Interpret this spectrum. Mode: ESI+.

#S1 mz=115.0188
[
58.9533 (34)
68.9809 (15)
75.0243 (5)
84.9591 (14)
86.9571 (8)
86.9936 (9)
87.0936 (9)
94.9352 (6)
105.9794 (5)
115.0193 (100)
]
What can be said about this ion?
Reads as inorganic or metal-containing ion. Eluted at 192 s.

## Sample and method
Source: Mus musculus
MS platform: 6545 Q-TOF LC/MS
Extract: chloroform-methanol-water (1:3:1)
Health: ARDS model
Material: bronchoalveolar lavage fluid
Latitude and longitude as deposited: 40.00 N, 83.02 W
Treatment: LPS-induced ARDS, no EV
Data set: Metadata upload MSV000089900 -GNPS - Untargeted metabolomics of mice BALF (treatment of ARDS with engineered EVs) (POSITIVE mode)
